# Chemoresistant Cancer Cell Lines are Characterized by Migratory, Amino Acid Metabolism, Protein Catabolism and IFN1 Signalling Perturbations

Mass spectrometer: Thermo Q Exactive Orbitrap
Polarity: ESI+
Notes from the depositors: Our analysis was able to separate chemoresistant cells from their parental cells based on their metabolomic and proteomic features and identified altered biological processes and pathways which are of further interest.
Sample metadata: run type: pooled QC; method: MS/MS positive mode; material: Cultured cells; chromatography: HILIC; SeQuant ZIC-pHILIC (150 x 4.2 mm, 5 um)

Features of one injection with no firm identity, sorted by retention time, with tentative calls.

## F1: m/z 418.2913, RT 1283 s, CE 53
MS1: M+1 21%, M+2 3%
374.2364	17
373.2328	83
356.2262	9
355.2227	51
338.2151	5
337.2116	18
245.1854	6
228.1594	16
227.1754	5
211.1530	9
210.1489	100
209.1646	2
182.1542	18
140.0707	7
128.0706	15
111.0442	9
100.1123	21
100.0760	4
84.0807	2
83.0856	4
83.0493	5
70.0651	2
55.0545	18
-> Tentative composition C20H40N3O6+.
Assigned peaks: 373.2328 = C18H33N2O6+ (loss of C2H7N); 355.2227 = C18H31N2O5+ (loss of C2H9NO); 337.2116 = C18H29N2O4+ (loss of C2H11NO2); 245.1854 = C12H25N2O3+; 228.1594 = C12H22NO3+; 227.1754 = C12H23N2O2+; 210.1489 = C12H20NO2+; 182.1542 = C11H20NO+; 140.0707 = C7H10NO2+; 128.0706 = C6H10NO2+; 111.0442 = C6H7O2+; 100.1123 = C6H14N+; 83.0856 = C6H11+; 83.0493 = C5H7O+; 55.0545 = C4H7+

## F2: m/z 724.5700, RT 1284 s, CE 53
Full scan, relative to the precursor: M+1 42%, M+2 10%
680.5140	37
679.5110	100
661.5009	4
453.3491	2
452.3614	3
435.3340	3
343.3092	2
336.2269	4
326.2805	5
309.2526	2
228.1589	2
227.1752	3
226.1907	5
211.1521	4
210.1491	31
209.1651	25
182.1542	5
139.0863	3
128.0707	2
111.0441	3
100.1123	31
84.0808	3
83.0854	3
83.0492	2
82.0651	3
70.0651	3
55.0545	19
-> By mass alone: 100.1123 C6H14N+, 55.0545 C4H7+.

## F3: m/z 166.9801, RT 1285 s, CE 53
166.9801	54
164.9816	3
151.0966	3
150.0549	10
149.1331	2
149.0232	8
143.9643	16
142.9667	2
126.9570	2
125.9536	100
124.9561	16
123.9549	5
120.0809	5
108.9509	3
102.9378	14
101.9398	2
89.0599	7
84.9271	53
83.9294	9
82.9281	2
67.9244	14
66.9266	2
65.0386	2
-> No annotation.

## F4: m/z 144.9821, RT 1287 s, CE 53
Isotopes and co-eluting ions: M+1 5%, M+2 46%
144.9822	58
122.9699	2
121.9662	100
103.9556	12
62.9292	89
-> Reads as inorganic or metal-containing ion.

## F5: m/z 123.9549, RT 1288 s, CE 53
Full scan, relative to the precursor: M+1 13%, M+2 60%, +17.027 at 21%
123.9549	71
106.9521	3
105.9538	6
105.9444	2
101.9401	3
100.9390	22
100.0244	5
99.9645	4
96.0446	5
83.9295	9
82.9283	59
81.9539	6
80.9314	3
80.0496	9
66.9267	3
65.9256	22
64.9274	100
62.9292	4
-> Reads as inorganic or metal-containing ion.

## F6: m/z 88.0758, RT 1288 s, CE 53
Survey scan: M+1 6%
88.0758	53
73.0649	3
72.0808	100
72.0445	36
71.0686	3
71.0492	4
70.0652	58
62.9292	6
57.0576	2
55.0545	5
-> Ion formula C4H10NO+; adduct and structure open. Possibly formed in the source.

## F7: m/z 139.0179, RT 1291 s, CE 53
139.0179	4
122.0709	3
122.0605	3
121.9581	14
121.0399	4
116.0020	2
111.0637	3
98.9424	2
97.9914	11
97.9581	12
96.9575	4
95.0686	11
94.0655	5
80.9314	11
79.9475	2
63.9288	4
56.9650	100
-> Reads as inorganic or metal-containing ion.

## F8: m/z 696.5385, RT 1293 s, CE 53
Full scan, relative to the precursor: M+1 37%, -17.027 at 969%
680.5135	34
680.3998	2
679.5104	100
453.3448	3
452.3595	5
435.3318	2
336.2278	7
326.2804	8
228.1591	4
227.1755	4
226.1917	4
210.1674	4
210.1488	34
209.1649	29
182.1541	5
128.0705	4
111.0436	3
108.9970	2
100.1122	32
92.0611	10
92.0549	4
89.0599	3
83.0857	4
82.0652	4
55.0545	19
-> [M+NH4]+ of C36H66N6O6; a weak lead is O=C1CCCCC(=O)NCCCCCCNC(=O)CCCCC(=O)NCCCCCCNC(=O)CCCCC(=O)NCCCCCCN1 or something close to it.
Assigned peaks: 679.5104 = C36H67N6O6+ (loss of NH3); 452.3595 = C24H46N5O3+; 336.2278 = C18H30N3O3+; 326.2804 = C18H36N3O2+; 227.1755 = C12H23N2O2+; 210.1488 = C12H20NO2+; 209.1649 = C12H21N2O+; 182.1541 = C11H20NO+; 100.1122 = C6H14N+; 83.0857 = C6H11+; 55.0545 = C4H7+
Candidates for C36H66N6O6 [M+NH4]+, with the chance of each: O=C1CCCCC(=O)NCCCCCCNC(=O)CCCCC(=O)NCCCCCCNC(=O)CCCCC(=O)NCCCCCCN1 35%; something else 65%

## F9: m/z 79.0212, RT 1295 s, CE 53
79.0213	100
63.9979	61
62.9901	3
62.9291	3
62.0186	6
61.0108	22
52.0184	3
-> [M+H]+ of C2H6OS; probably Dimethyl sulfoxide, C[S+](C)[O-] or a near isomer.
Assigned peaks: 79.0213 = C2H7OS+ (precursor); 62.9901 = CH3OS+ (loss of CH4); 61.0108 = C2H5S+ (loss of H2O)
Candidates for C2H6OS [M+H]+, with the chance of each: Dimethyl sulfoxide, C[S+](C)[O-] 39%; something else 61%

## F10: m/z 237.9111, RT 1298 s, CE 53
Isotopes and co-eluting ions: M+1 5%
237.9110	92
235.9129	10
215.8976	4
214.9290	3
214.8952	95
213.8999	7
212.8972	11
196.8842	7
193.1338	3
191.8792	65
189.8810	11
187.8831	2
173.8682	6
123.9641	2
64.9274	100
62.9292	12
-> Reads as inorganic or metal-containing ion.

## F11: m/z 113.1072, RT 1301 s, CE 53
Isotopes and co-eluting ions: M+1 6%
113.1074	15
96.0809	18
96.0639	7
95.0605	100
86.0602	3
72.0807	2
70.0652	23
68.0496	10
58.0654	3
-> Tentative composition C6H13N2+. The call may need more than this one scan. Some main peaks are unassigned, so the spectrum may be mixed.

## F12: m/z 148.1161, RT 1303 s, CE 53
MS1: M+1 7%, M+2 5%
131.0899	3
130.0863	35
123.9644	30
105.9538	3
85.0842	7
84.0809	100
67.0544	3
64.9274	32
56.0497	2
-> Unknown.

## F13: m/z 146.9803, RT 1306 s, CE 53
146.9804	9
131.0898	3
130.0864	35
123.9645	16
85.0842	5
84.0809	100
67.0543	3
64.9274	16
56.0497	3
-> Not annotated. The spectrum may be mixed.

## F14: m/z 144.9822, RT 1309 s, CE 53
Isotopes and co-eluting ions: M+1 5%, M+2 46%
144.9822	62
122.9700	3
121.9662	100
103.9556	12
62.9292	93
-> Reads as inorganic or metal-containing ion.

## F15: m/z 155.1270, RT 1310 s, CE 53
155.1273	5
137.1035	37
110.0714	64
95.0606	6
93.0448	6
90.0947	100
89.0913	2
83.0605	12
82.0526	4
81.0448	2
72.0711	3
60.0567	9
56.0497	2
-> Not annotated.

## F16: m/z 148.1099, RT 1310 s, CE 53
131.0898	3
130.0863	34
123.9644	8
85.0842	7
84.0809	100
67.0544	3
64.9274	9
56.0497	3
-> By mass alone: 84.0809 C5H10N+. Commonly read as 84.0809 (lysine or pipecolate immonium), though other structures fit. The spectrum may be mixed.

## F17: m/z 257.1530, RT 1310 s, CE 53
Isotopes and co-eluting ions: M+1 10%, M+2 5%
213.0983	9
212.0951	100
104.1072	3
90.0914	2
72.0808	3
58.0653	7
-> Neutral losses: C2H7N to 212.0951. By mass alone: 58.0653 C3H8N+.

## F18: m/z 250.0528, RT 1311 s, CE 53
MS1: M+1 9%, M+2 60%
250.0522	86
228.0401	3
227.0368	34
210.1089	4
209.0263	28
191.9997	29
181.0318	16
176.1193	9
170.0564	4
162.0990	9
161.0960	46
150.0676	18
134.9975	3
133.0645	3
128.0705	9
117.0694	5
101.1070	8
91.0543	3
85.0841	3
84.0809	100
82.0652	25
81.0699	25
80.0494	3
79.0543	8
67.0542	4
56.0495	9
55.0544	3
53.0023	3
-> By mass alone: 82.0652 C5H8N+, 81.0699 C6H9+, 79.0543 C6H7+, 56.0495 C3H6N+.

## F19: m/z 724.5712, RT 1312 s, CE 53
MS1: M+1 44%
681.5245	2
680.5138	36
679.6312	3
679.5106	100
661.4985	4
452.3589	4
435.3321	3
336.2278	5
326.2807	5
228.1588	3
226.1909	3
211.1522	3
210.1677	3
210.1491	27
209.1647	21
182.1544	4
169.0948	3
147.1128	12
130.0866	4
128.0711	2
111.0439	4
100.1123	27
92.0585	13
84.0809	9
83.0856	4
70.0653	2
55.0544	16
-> By mass alone: 147.1128 C6H15N2O2+, 100.1123 C6H14N+, 84.0809 C5H10N+, 55.0544 C4H7+.
